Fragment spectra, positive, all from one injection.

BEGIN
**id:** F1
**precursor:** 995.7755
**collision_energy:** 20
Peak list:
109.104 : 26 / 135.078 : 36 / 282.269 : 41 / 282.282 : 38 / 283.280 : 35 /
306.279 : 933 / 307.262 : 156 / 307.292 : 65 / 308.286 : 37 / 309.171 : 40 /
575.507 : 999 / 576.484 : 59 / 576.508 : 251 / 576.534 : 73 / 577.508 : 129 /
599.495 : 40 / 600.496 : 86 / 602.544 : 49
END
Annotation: C57H108N2O9P+; most likely C57H104NO9P as [M+NH4]+. No structure assigned. Estimated probability 0.91. Observed at 6.0 min.
Structure candidates for C57H104NO9P [M+NH4]+, most likely first: CCCCCC=CCC=CCCCCCCCC(=O)NCCOP(=O)(O)OCC(COC(=O)CCCCCCCCCCCCCCC)OC(=O)CCCCCCCC=CCC=CCCCCC: 0.30; CCCCCC=CCC=CCCCCCCCC(=O)NCCOP(=O)(O)OCC(COC(=O)CCCCCCCC=CCC=CCCCCC)OC(=O)CCCCCCCCCCCCCCC: 0.23; something else: 0.47

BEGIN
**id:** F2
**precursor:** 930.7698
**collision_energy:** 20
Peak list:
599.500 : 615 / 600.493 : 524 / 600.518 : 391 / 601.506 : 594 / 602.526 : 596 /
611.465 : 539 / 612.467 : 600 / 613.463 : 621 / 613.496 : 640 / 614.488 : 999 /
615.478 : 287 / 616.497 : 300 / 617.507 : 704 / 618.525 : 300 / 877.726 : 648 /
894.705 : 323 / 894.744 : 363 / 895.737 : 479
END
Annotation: Mass differences fit H2O + NH3 to 895.737. Best ion formula, uncertain: C57H102NO8+. What was isolated is the M+2 isotope of that ion. Observed at 6.0 min.

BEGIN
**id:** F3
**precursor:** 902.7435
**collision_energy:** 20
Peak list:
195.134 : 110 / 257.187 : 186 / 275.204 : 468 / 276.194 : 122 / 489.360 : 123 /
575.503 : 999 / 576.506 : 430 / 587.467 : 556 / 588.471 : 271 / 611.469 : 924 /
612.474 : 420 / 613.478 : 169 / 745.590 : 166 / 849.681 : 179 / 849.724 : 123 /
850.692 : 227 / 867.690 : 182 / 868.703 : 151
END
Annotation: The ion is C55H100NO8+. Observed at 6.0 min.

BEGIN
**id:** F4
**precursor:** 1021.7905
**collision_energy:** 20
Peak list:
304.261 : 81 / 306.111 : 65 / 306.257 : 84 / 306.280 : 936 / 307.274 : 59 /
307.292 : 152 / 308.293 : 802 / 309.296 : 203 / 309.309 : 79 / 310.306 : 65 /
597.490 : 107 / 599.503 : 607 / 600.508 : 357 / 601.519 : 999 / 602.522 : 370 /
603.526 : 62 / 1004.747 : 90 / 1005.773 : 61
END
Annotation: C59H110N2O9P+; most likely C59H106NO9P as [M+NH4]+. No structure assigned. Estimated probability 0.71. Observed at 6.0 min.
Structure candidates for C59H106NO9P [M+NH4]+, most likely first: CCCCCC=CCC=CCCCCCCCC(=O)NCCOP(=O)(O)OCC(COC(=O)CCCCCCCC=CCCCCCCCC)OC(=O)CCCCCCCC=CCC=CCCCCC: 0.18; something else: 0.82

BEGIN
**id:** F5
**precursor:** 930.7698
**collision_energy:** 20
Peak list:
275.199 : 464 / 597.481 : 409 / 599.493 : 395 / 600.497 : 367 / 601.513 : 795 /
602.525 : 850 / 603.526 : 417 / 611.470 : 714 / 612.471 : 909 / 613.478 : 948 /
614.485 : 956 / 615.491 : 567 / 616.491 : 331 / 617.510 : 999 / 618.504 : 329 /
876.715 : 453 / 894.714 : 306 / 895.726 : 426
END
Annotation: Best ion formula, uncertain: C57H102NO8+. What was isolated is the M+2 isotope of that ion. Observed at 6.0 min.

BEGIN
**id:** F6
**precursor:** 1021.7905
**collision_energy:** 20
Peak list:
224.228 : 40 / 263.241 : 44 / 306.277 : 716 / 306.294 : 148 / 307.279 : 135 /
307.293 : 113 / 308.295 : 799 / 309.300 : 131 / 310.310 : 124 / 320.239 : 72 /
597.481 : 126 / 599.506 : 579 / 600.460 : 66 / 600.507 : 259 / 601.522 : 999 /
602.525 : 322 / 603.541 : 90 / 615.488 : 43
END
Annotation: C59H110N2O9P+; most likely C59H106NO9P as [M+NH4]+. No structure assigned. Estimated probability 0.70. Observed at 6.0 min.
Structure candidates for C59H106NO9P [M+NH4]+, most likely first: CCCCCC=CCC=CCCCCCCCC(=O)NCCOP(=O)(O)OCC(COC(=O)CCCCCCCC=CCCCCCCCC)OC(=O)CCCCCCCC=CCC=CCCCCC: 0.18; something else: 0.82

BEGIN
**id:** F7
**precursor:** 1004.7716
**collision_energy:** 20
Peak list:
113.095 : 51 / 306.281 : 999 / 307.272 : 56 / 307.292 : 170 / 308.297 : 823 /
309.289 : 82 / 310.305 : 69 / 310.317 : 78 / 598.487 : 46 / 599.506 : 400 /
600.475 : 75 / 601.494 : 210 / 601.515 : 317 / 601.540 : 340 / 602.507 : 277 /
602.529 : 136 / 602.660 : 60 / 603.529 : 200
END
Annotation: C59H107NO9P+; most likely C59H106NO9P as [M+H]+. No structure assigned. This scan alone may not settle the call. Estimated probability 0.75. Observed at 6.0 min.
Structure candidates for C59H106NO9P [M+H]+, most likely first: CCCCCC=CCC=CCCCCCCCC(=O)NCCOP(=O)(O)OCC(COC(=O)CCCCCCCC=CCCCCCCCC)OC(=O)CCCCCCCC=CCC=CCCCCC: 0.13; CCCCCC=CCC=CCCCCCCCCCC(=O)OC(COC(=O)CCCCC=CCCCCCCCCC)COP(=O)(O)OCCNC(=O)CCCCCCCC=CCC=CCCCCC: 0.03; something else: 0.84

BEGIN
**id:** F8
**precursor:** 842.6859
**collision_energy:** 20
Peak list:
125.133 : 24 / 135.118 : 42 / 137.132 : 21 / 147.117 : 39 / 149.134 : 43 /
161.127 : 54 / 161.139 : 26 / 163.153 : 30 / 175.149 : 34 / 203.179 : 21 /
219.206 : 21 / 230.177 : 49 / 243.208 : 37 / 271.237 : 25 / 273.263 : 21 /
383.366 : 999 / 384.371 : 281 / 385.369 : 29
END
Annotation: Tentatively CCCCCC=CCC=CCCCCCCCC(=O)OCC1OC(OC2CCC3(C)C(=CCC4C3CCC3(C)C(C(C)CCC(C)C(C)C)CCC43)C2)C(O)C(O)C1O or a related isomer (C52H88O7, [M+NH4]+). Estimated probability 0.52. Observed at 6.0 min.
Structure candidates for C52H88O7 [M+NH4]+, most likely first: CCCCCC=CCC=CCCCCCCCC(=O)OCC1OC(OC2CCC3(C)C(=CCC4C3CCC3(C)C(C(C)CCC(C)C(C)C)CCC43)C2)C(O)C(O)C1O: 0.52; something else: 0.48

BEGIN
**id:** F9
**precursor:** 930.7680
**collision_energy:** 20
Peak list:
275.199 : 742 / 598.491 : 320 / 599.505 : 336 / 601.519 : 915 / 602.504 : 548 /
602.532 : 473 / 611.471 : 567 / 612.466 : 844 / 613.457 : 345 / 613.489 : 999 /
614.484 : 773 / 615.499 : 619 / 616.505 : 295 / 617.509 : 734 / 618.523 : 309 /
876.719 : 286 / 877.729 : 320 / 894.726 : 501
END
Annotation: Best ion formula, uncertain: C57H102NO8+. What was isolated is the M+2 isotope of that ion. Estimated probability 0.80. Observed at 6.0 min.

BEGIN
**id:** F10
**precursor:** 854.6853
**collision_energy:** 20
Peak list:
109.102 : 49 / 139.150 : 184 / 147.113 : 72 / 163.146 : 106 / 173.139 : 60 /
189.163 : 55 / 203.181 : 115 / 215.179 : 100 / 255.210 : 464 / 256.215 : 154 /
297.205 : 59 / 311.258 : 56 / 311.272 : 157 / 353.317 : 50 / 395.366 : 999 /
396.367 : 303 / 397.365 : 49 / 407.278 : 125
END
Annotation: Tentatively CCCCCCC=CCC=CCCCCCCCC(=O)OCC1OC(OC2CCC3(C)C(=CCC4C3CCC3(C)C(C(C)C=CC(C)C(C)C)CCC43)C2)C(O)C(O)C1O or a related isomer (C53H88O7, [M+NH4]+). Estimated probability 0.52. Observed at 6.0 min.
Structure candidates for C53H88O7 [M+NH4]+, most likely first: C=C(C)C(CC)CCC(C)C1CCC2C3CC=C4CC(OC5OC(COC(=O)CCCCCCCC=CCC=CCCCCC)C(O)C(O)C5O)CCC4(C)C3CCC12C: 0.10; CCCCCCC=CCC=CCCCCCCCC(=O)OCC1OC(OC2CCC3(C)C(=CCC4C3CCC3(C)C(C(C)C=CC(C)C(C)C)CCC43)C2)C(O)C(O)C1O: 0.06; something else: 0.84

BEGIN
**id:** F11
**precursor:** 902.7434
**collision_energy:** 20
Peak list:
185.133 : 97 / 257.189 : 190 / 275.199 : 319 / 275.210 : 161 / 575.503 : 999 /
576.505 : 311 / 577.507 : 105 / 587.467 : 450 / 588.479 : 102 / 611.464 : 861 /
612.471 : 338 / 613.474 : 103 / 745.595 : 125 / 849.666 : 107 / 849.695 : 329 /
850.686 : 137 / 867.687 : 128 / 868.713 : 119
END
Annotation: Best ion formula, uncertain: C55H100NO8+. Observed at 6.0 min.

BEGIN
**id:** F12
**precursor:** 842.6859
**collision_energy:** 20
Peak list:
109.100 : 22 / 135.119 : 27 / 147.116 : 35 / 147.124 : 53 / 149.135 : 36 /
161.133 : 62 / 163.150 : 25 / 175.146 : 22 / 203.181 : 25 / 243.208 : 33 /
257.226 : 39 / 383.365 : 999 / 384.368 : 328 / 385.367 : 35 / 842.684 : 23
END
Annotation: C52H92NO7+; most likely C52H88O7 as [M+NH4]+. No structure assigned. This scan alone may not settle the call. Estimated probability 0.71. Observed at 6.0 min.

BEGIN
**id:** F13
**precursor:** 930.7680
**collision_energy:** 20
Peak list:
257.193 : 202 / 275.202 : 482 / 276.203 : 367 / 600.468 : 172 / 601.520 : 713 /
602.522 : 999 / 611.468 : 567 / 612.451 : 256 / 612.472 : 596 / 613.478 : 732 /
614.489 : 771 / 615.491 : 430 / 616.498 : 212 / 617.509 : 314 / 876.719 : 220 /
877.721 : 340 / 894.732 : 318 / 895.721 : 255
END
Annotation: Best ion formula, uncertain: C57H102NO8+. What was isolated is the M+2 isotope of that ion. Observed at 6.1 min.

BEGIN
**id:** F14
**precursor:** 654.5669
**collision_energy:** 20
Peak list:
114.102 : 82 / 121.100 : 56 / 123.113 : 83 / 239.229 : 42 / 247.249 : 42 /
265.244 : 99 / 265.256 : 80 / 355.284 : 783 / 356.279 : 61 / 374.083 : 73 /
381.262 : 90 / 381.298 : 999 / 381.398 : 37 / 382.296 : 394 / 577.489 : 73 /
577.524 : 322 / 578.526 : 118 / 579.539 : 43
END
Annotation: Best ion formula, uncertain: C39H76NO6+. This scan alone may not settle the call. Estimated probability 0.75. Observed at 6.1 min.

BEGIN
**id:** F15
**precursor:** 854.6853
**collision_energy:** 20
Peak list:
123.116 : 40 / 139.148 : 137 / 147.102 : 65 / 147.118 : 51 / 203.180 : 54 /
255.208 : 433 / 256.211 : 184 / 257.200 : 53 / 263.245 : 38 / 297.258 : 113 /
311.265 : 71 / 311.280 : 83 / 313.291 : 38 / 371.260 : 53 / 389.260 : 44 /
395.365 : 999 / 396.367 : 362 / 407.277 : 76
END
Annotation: The ion is C53H92NO7+. This scan alone may not settle the call. Observed at 6.1 min.

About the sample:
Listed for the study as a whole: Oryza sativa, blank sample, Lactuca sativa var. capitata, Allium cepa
Mass spectrometer: Waters Xevo G2 Q-Tof
Sample: tissue: seed; organism: Glycine max; cultivar: Kurofune edamame
Title: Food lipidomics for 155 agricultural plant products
